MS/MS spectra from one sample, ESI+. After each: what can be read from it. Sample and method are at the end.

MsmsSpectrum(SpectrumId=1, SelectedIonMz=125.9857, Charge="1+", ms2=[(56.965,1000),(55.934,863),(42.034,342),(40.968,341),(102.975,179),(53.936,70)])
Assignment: Likely inorganic or metal-containing ion. Eluted at 433 s.

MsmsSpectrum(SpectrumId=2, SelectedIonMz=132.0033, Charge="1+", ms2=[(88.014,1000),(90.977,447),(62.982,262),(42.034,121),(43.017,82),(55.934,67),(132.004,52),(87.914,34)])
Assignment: Likely inorganic or metal-containing ion. A better scan would help confirm this. Eluted at 433 s.

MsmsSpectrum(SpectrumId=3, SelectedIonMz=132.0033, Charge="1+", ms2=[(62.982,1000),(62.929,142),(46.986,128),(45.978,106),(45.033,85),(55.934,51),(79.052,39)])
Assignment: Likely inorganic or metal-containing ion. Eluted at 433 s.

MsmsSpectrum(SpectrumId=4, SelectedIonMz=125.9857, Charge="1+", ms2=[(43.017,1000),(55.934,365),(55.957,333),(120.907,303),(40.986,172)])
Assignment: Likely inorganic or metal-containing ion. Eluted at 434 s.

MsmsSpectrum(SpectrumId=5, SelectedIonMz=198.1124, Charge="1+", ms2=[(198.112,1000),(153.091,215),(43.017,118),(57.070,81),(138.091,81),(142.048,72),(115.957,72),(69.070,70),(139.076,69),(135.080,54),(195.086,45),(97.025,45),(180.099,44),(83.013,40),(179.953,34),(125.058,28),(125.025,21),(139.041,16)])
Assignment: Ion formula probably C10H16NO3+. Eluted at 434 s.
Peaks:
m/z 198.112 C10H16NO3+ precursor
m/z 153.091 C9H13O2+ (loss of CH3NO)
m/z 138.091 C8H12NO+ (loss of C2H4O2)
m/z 135.080 C9H11O+ (loss of CH5NO2)
m/z 83.013 C4H3O2+
m/z 69.070 C5H9+
m/z 57.070 C4H9+
m/z 43.017 C2H3O+
Possible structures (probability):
C[N+]([O-])=CC1C(=O)CC(C)(C)CC1=O as [M+H]+, p=0.10
1-(2,3,7,8-tetrahydro-1,4-benzodioxin-6-yl)ethanone, CC(=O)C1=CC2=C(CC1)OCCO2 as [M+NH4]+, p=0.03
other, p=0.87

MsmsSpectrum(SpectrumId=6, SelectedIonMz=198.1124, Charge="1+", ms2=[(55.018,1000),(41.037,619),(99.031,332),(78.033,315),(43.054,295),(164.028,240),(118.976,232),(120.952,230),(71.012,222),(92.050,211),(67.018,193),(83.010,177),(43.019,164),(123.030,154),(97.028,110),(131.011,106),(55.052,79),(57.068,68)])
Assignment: Ion formula probably C10H16NO3+. Eluted at 434 s.
Peaks:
m/z 123.030 C6H5NO2+•
m/z 97.028 C5H5O2+
m/z 92.050 C6H6N+
m/z 78.033 C5H4N+
m/z 71.012 C3H3O2+
m/z 67.018 C4H3O+
m/z 55.018 C3H3O+
m/z 43.054 C3H7+
m/z 43.019 C2H3O+
m/z 41.037 C3H5+

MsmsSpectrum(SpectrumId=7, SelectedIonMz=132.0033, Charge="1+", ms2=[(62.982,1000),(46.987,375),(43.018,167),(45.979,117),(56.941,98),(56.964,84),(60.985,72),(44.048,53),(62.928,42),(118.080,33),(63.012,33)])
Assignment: Likely inorganic or metal-containing ion. Eluted at 435 s.

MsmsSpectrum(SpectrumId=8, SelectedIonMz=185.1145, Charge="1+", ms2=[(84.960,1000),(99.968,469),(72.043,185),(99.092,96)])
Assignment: Likely inorganic or metal-containing ion. A better scan would help confirm this. Eluted at 436 s.

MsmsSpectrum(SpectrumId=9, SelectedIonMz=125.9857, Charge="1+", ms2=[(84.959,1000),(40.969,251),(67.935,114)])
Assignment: Likely inorganic or metal-containing ion. Eluted at 436 s.

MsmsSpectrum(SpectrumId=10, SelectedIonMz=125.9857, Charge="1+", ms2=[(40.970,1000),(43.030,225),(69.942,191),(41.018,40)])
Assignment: Likely inorganic or metal-containing ion. Eluted at 436 s.

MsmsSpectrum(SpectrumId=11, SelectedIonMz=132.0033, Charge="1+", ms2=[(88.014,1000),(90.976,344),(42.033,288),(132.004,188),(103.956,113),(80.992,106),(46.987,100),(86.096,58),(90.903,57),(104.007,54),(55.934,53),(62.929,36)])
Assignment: Likely inorganic or metal-containing ion. A better scan would help confirm this. Eluted at 436 s.

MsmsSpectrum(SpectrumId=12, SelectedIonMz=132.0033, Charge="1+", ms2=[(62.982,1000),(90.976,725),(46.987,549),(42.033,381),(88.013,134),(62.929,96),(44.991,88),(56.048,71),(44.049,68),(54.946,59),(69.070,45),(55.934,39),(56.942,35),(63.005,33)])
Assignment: Likely inorganic or metal-containing ion. Eluted at 436 s.

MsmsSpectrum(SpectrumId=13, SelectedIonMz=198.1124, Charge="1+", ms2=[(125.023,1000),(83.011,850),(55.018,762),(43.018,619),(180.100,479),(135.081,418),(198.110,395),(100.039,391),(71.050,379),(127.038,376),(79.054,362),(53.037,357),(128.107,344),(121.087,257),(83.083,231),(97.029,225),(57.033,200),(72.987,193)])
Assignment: Ion formula probably C10H16NO3+. Eluted at 437 s.
Peaks:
m/z 198.110 C10H16NO3+ precursor
m/z 128.107 C7H14NO+ (loss of C3H2O2)
m/z 127.038 C6H7O3+ (loss of C4H9N)
m/z 125.023 C6H5O3+ (loss of C4H11N)
m/z 100.039 C4H6NO2+ (loss of C6H10O)
m/z 97.029 C5H5O2+
m/z 79.054 C6H7+
m/z 57.033 C3H5O+
m/z 55.018 C3H3O+
m/z 43.018 C2H3O+
Possible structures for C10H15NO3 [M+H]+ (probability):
3,3-diethyl-5-(hydroxymethyl)-1H-pyridine-2,4-dione, CCC1(CC)C(=O)NC=C(CO)C1=O, p=0.15
other, p=0.85

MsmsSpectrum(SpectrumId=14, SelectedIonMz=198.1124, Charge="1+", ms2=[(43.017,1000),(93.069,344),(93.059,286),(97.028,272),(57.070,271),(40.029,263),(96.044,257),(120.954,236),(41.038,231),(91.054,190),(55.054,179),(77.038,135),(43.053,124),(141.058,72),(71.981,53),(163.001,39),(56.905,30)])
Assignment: Ion formula probably C10H16NO3+. Eluted at 437 s.
Peaks:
m/z 97.028 C5H5O2+
m/z 96.044 C5H6NO+
m/z 93.069 C7H9+
m/z 91.054 C7H7+
m/z 77.038 C6H5+
m/z 57.070 C4H9+
m/z 55.054 C4H7+
m/z 43.017 C2H3O+
m/z 41.038 C3H5+

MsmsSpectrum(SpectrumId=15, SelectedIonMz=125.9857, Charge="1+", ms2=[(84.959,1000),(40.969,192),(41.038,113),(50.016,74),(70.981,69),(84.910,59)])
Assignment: Likely inorganic or metal-containing ion. Eluted at 437 s.

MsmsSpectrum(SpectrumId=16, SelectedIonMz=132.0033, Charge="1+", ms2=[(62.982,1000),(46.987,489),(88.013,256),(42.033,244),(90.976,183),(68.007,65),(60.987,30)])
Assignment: Likely inorganic or metal-containing ion. Eluted at 438 s.

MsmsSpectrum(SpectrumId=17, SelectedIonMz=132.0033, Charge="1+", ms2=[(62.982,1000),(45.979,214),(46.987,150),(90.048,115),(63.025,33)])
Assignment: Likely inorganic or metal-containing ion. Eluted at 438 s.

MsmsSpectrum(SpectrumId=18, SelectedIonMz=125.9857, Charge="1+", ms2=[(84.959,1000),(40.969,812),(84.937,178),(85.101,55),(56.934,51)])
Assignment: Likely inorganic or metal-containing ion. Eluted at 438 s.

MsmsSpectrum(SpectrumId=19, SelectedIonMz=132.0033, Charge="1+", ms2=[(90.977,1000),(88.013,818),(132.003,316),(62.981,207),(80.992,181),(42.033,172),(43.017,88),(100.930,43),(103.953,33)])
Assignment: Likely inorganic or metal-containing ion. A better scan would help confirm this. Eluted at 439 s.

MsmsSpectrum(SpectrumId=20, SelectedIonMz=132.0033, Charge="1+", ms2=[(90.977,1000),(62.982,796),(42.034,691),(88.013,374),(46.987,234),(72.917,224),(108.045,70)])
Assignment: Likely inorganic or metal-containing ion. Eluted at 439 s.

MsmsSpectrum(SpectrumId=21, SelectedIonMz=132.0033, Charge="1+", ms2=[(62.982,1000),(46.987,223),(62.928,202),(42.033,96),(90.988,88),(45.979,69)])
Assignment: Likely inorganic or metal-containing ion. Eluted at 439 s.

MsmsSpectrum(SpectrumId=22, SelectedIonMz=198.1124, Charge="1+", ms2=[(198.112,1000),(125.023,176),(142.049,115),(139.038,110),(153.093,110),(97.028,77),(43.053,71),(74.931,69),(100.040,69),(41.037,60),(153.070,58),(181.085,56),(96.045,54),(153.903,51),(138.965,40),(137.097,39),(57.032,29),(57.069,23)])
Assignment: Ion formula probably C10H16NO3+. Eluted at 440 s.
Peaks:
m/z 198.112 C10H16NO3+ precursor
m/z 181.085 C10H13O3+ (loss of NH3)
m/z 142.049 C6H8NO3+ (loss of C4H8)
m/z 139.038 C7H7O3+ (loss of C3H9N)
m/z 125.023 C6H5O3+ (loss of C4H11N)
m/z 100.040 C4H6NO2+ (loss of C6H10O)
m/z 97.028 C5H5O2+
m/z 96.045 C5H6NO+
m/z 57.069 C4H9+
m/z 57.032 C3H5O+
m/z 43.053 C3H7+

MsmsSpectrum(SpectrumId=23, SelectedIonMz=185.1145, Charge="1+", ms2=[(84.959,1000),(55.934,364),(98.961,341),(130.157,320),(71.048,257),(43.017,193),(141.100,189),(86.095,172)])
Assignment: Likely inorganic or metal-containing ion. A better scan would help confirm this. Eluted at 440 s.

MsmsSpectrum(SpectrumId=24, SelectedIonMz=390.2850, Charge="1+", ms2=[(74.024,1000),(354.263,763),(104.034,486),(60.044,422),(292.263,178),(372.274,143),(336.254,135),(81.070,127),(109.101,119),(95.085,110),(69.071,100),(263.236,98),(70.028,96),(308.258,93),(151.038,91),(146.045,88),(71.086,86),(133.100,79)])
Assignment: [M+H]+ of C20H39NO6; a weak lead is sphingofungin B, CCCCCCC(O)CCCCCCC=CC(O)C(O)C(O)C(N)C(=O)O or something close to it. Eluted at 441 s.
Peaks:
m/z 372.274 C20H38NO5+ (loss of H2O)
m/z 354.263 C20H36NO4+ (loss of 2 H2O)
m/z 308.258 C19H34NO2+ (loss of CH6O4)
m/z 292.263 C19H34NO+ (loss of CH6O5)
m/z 263.236 C18H31O+
m/z 151.038 C8H7O3+
m/z 146.045 C5H8NO4+
m/z 109.101 C8H13+
m/z 104.034 C3H6NO3+
m/z 95.085 C7H11+
m/z 81.070 C6H9+
m/z 74.024 C2H4NO2+
m/z 70.028 C3H4NO+
m/z 69.071 C5H9+
m/z 60.044 C2H6NO+
Possible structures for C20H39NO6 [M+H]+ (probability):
sphingofungin B, CCCCCCC(O)CCCCCCC=CC(O)C(O)C(O)C(N)C(=O)O, p=0.60
other, p=0.40

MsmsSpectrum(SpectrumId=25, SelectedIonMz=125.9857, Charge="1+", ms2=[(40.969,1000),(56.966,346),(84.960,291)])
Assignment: Reads as calcium adduct ion (CaC3H4NO2+). Eluted at 441 s.

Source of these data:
Organism: Aspergillus section Flavi
Mass spectrometer: Agilent Quadrupole Time-of-Flight LC/MS
Study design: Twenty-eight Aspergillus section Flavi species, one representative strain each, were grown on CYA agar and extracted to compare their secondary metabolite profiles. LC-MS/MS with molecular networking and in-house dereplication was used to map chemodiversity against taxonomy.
Time: 7 days
Extract: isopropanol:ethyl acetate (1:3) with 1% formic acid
Medium: Czapek yeast agar (CYA)
Material: agar culture plugs
Data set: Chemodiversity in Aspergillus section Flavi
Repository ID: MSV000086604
